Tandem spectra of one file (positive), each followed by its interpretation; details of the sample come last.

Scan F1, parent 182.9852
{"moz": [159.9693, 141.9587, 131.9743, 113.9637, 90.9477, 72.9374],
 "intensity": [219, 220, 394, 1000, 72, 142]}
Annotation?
Reads as inorganic or metal-containing ion. Observed at 6 s.

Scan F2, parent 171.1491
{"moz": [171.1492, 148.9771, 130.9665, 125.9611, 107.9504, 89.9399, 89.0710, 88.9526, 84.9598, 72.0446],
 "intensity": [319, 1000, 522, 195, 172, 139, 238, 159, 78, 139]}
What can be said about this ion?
Tentative composition C9H19N2O+. Much of the strong signal is not assigned to this ion. Observed at 9 s.

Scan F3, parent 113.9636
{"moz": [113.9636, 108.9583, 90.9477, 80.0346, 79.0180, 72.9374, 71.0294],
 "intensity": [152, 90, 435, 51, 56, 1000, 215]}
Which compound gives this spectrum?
Likely iron adduct ion: FeC2H4NO+. Observed at 30 s.

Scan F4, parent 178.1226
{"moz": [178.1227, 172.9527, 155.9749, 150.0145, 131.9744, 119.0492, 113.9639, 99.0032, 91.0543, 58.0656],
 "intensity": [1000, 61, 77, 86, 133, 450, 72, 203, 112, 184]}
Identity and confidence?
The ion is C11H16NO+. Observed at 30 s.

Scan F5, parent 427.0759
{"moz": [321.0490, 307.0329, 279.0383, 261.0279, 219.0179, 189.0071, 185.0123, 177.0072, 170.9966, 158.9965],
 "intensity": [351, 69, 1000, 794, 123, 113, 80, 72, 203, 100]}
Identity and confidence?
Candidate ion formulas, none certain: C16H21NaO10P+ (score 0.25, explains 97%); C11H25O13P2+ (score 0.17, explains 98%). Observed at 35 s.

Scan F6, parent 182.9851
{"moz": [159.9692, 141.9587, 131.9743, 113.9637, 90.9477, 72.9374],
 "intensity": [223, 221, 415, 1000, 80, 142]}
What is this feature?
Reads as inorganic or metal-containing ion. Observed at 35 s.

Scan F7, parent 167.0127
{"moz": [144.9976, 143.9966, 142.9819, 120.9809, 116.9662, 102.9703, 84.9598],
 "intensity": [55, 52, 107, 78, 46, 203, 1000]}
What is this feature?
Reads as inorganic or metal-containing ion. Observed at 39 s.

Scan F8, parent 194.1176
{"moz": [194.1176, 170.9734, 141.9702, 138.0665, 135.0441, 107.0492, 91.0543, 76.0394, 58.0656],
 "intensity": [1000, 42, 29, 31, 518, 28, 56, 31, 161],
 "ion": ["C11H16NO2+ (precursor)", "", "", "", "C8H7O2+ (loss of C3H9N)", "C7H7O+ (loss of C4H9NO)", "C7H7+", "C2H6NO2+", "C3H8N+"]}
What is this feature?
[M]+ of C11H16NO2; best candidate, uncertain: (4-carboxyphenyl)methyl-trimethylazanium, C[N+](C)(C)Cc1ccc(C(=O)O)cc1. Observed at 39 s.
Chance of each structure for C11H16NO2 [M]+: (4-carboxyphenyl)methyl-trimethylazanium, C[N+](C)(C)Cc1ccc(C(=O)O)cc1 (0.55) | (3-carboxyphenyl)methyl-trimethylazanium, C[N+](C)(C)Cc1cccc(C(=O)O)c1 (0.06) | none of these (0.39)

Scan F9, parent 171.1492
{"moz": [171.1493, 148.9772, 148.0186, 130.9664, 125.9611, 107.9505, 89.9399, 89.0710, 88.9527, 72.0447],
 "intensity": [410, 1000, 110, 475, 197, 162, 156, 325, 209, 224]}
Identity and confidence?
Tentative composition C9H19N2O+. Much of the strong signal is not assigned to this ion. Observed at 39 s.

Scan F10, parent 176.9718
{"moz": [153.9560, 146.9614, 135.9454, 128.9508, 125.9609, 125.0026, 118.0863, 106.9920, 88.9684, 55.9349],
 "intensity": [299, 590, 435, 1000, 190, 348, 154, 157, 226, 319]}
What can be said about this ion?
Reads as inorganic or metal-containing ion. Observed at 40 s.

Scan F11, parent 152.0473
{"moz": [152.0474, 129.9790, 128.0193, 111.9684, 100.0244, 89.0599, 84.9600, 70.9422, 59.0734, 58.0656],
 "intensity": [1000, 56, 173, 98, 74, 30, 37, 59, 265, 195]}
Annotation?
Small ions: 89.0599 C4H9O2+, 58.0656 C3H8N+. Observed at 41 s.

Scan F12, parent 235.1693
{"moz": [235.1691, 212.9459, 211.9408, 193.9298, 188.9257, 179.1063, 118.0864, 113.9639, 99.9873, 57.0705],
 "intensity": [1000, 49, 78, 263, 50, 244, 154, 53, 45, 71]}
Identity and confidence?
Tentative composition C15H23O2+. Observed at 42 s.

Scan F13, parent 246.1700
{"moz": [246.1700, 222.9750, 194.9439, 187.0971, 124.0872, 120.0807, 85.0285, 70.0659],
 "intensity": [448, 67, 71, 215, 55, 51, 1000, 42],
 "ion": ["C12H24NO4+ (precursor)", "", "", "C9H15O4+ (loss of C3H9N)", "", "C8H10N+", "C4H5O2+", "C4H8N+"]}
What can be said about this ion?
Tentative composition C12H24NO4+. Observed at 42 s.

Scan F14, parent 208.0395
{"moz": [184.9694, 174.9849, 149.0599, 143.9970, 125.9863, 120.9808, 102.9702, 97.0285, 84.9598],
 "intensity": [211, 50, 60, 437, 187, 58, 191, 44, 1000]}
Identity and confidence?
Likely calcium adduct ion: CaC7H10N3O2+. Observed at 43 s.

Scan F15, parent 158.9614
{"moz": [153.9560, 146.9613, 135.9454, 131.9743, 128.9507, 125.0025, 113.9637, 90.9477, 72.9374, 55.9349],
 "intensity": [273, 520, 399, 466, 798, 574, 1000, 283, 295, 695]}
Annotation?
Reads as inorganic or metal-containing ion. Observed at 44 s.

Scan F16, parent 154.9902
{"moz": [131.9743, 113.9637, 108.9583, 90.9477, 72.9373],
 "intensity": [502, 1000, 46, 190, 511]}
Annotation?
Reads as inorganic or metal-containing ion. Observed at 45 s.

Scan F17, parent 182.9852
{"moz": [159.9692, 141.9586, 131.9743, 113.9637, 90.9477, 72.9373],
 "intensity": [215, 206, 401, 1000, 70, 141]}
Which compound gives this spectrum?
Reads as inorganic or metal-containing ion. Observed at 46 s.

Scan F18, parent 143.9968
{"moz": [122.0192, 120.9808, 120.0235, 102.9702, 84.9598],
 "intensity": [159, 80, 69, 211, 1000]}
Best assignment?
Reads as inorganic or metal-containing ion. Observed at 47 s.

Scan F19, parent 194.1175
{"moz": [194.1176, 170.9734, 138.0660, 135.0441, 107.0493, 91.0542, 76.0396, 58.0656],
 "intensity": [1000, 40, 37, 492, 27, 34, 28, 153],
 "ion": ["C11H16NO2+ (precursor)", "", "", "C8H7O2+ (loss of C3H9N)", "C7H7O+ (loss of C4H9NO)", "C7H7+", "C2H6NO2+", "C3H8N+"]}
Identity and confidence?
[M]+ of C11H16NO2; best candidate, uncertain: (4-carboxyphenyl)methyl-trimethylazanium, C[N+](C)(C)Cc1ccc(C(=O)O)cc1. Observed at 50 s.
Chance of each structure for C11H16NO2 [M]+: (4-carboxyphenyl)methyl-trimethylazanium, C[N+](C)(C)Cc1ccc(C(=O)O)cc1 (0.56) | (3-carboxyphenyl)methyl-trimethylazanium, C[N+](C)(C)Cc1cccc(C(=O)O)c1 (0.06) | none of these (0.38)

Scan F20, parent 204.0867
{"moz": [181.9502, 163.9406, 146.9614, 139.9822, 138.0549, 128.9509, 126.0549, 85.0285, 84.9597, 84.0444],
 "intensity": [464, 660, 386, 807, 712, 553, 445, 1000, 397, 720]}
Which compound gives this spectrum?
Tentative composition C8H14NO5+. Much of the strong signal is not assigned to this ion. Observed at 50 s.

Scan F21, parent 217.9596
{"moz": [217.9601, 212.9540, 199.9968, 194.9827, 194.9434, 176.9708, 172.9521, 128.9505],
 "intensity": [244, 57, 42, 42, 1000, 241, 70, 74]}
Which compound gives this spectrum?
Reads as inorganic or metal-containing ion. Observed at 52 s.

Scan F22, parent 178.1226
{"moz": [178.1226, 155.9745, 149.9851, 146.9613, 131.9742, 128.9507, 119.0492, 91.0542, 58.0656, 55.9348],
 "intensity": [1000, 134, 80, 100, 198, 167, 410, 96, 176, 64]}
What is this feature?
The ion is C11H16NO+. Observed at 53 s.

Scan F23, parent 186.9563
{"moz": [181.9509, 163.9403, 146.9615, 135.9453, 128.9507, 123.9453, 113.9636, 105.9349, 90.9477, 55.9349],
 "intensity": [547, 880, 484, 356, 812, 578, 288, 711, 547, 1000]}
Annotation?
Reads as inorganic or metal-containing ion. Observed at 53 s.

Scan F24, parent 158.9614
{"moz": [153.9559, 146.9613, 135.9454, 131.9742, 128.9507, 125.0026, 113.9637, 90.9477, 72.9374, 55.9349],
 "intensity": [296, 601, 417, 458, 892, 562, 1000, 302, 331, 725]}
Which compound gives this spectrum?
Reads as inorganic or metal-containing ion. Observed at 55 s.

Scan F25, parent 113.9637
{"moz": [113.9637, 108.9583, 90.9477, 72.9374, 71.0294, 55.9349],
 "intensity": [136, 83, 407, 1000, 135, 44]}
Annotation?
Likely iron adduct ion: FeC2H4NO+. Observed at 55 s.

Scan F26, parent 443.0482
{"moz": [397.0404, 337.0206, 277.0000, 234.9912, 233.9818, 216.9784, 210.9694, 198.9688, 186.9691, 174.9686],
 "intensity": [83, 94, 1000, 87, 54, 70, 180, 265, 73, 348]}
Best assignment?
Candidate ion formulas, none certain: C19H15N4O5S2+ (score 0.08, explains 90%). Observed at 56 s.

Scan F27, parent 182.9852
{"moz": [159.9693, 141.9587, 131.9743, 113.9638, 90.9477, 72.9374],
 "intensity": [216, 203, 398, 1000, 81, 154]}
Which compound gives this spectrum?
Reads as inorganic or metal-containing ion. Observed at 57 s.

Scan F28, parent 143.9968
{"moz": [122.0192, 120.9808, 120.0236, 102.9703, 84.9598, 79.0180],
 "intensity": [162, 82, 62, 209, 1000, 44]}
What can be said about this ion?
Reads as inorganic or metal-containing ion. Observed at 57 s.

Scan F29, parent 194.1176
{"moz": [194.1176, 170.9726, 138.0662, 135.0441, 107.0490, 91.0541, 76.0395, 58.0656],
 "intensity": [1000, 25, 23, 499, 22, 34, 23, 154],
 "ion": ["C11H16NO2+ (precursor)", "", "", "C8H7O2+ (loss of C3H9N)", "C7H7O+ (loss of C4H9NO)", "C7H7+", "C2H6NO2+", "C3H8N+"]}
Which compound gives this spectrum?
[M]+ of C11H16NO2; best candidate, uncertain: (4-carboxyphenyl)methyl-trimethylazanium, C[N+](C)(C)Cc1ccc(C(=O)O)cc1. Observed at 61 s.
Chance of each structure for C11H16NO2 [M]+: (4-carboxyphenyl)methyl-trimethylazanium, C[N+](C)(C)Cc1ccc(C(=O)O)cc1 (0.56) | (3-carboxyphenyl)methyl-trimethylazanium, C[N+](C)(C)Cc1cccc(C(=O)O)c1 (0.06) | none of these (0.38)

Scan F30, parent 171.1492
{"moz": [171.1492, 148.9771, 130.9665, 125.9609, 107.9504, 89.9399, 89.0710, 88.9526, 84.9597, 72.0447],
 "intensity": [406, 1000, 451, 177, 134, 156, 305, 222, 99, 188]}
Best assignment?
Tentative composition C9H19N2O+. Much of the strong signal is not assigned to this ion. Observed at 61 s.

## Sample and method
Source given for the study: food metagenome
Acquired on: maXis
Preparation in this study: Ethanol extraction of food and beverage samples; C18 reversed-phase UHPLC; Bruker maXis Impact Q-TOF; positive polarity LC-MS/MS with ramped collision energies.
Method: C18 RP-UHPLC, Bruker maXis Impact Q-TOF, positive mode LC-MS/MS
Material: food and beverage
Extract: ethanol
Project: Global Foodomics dataset 3500
